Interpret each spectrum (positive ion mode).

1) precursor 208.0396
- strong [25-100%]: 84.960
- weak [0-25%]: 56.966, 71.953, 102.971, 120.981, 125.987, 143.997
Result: Likely inorganic or metal-containing ion. Retention time: 24.0 min.

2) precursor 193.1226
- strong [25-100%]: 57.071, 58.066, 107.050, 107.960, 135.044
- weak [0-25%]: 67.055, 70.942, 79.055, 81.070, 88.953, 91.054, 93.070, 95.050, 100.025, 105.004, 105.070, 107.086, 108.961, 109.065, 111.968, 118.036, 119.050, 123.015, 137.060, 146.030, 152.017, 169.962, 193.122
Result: Precursor loses C4H8 to 137.060. Fragment formulas: 135.044 C8H7O2+, 107.050 C7H7O+, 91.054 C7H7+, 57.071 C4H9+. C12H17O2+; most likely C12H16O2 as [M+H]+. No structure assigned. Retention time: 24.0 min.

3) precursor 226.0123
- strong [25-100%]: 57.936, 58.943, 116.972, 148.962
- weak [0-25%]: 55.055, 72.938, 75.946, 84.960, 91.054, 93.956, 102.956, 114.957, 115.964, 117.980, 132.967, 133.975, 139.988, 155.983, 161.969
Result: Likely inorganic or metal-containing ion. Retention time: 24.1 min.

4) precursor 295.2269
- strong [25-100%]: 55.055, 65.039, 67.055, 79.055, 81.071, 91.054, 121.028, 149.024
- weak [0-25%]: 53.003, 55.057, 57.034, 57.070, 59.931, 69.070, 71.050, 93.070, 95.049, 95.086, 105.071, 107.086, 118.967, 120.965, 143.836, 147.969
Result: Assigned ions: 81.071 C6H9+, 79.055 C6H7+, 67.055 C5H7+, 65.039 C5H5+. C18H31O3+; most likely C18H30O3 as [M+H]+. No structure assigned. Likely class: Fatty Acyls. Retention time: 24.1 min.

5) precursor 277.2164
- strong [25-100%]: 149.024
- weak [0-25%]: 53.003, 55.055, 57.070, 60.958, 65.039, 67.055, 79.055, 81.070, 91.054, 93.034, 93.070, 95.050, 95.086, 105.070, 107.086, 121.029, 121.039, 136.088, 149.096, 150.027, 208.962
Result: Assigned ions: 121.029 C7H5O2+, 55.055 C4H7+. Composition C18H29O2+; not identified further. Retention time: 24.1 min.

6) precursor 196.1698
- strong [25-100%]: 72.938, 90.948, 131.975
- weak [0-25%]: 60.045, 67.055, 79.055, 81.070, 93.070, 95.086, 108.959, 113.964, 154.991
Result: Ion formula probably C12H22NO+. The call may need more than this one scan. Some main peaks are unassigned, so the spectrum may be mixed. Retention time: 24.1 min.

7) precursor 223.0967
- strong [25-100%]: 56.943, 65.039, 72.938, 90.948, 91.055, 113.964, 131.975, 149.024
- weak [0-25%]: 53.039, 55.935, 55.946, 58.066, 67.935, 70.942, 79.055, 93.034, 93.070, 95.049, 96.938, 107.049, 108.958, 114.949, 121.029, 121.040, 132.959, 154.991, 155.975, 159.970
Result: Precursor loses C5H8O4 to 91.055. Main product ions: 149.024 C8H5O3+, 65.039 C5H5+. C12H15O4+; most likely C12H14O4 as [M+H]+. No structure assigned. Some main peaks are unassigned, so the spectrum may be mixed. Retention time: 24.2 min.

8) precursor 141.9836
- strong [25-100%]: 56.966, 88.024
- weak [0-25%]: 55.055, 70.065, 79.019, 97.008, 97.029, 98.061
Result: Low-mass fragments fit 79.019 C5H3O+. Formula: undetermined. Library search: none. Retention time: 24.2 min.

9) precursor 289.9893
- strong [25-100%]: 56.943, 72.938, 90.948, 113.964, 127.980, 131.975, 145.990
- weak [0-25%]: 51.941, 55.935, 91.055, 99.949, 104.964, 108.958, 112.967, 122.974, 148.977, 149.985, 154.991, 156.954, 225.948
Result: Likely inorganic or metal-containing ion. Retention time: 24.2 min.

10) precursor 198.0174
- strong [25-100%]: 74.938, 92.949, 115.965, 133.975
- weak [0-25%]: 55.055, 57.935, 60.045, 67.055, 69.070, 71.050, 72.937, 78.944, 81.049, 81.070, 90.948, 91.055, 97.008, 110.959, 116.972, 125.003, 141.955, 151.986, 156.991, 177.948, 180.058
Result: Likely inorganic or metal-containing ion. Retention time: 24.3 min.

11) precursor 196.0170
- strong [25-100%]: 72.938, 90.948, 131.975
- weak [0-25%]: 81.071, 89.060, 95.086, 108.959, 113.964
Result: Likely inorganic or metal-containing ion. Retention time: 24.3 min.

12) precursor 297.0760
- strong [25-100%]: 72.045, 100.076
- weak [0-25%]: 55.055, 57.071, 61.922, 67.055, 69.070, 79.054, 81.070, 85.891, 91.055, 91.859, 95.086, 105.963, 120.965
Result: Low-mass fragments fit 100.076 C5H10NO+, 95.086 C7H11+, 91.055 C7H7+, 81.070 C6H9+, 79.054 C6H7+, 69.070 C5H9+, 67.055 C5H7+, 55.055 C4H7+. Formula: undetermined. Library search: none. Retention time: 24.3 min.

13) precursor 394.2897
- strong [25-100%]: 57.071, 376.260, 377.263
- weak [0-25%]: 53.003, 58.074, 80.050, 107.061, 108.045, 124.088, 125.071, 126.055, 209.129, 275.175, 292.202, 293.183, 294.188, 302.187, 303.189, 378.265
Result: Precursor loses NH3 to 377.263. Ion formula probably C21H37N4O3+. What was isolated is the M+1 isotope of that ion. Retention time: 24.3 min.

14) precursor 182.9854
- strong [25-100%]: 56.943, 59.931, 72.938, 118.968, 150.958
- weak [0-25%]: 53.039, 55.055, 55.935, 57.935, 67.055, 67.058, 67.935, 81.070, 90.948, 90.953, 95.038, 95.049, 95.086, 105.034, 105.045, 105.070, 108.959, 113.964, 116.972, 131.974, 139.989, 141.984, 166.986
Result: Likely inorganic or metal-containing ion. Retention time: 24.3 min.

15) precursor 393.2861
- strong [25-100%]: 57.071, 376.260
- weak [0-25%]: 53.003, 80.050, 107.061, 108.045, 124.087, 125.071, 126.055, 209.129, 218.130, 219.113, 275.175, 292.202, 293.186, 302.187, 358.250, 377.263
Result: Precursor loses NH3 to 376.260. Main product ions: 376.260 C21H34N3O3+, 292.202 C16H26N3O2+, 209.129 C11H17N2O2+, 126.055 C6H8NO2+, 125.071 C6H9N2O+, 57.071 C4H9+. [M+NH4]+ of C21H33N3O3; best candidate, uncertain: CC(C)(C)C(=O)Nc1cc(NC(=O)C(C)(C)C)cc(NC(=O)C(C)(C)C)c1. Retention time: 24.3 min.
Structure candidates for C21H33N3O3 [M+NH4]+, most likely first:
- CC(C)(C)C(=O)Nc1cc(NC(=O)C(C)(C)C)cc(NC(=O)C(C)(C)C)c1, p=0.69
- CC(C)CC(=O)Nc1cc(NC(=O)C(C)(C)C)cc(NC(=O)C(C)(C)C)c1, p=0.03
- not listed, p=0.28

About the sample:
Acquired on: Thermo-Fisher Q-Orbitrap MS/MS
Preparation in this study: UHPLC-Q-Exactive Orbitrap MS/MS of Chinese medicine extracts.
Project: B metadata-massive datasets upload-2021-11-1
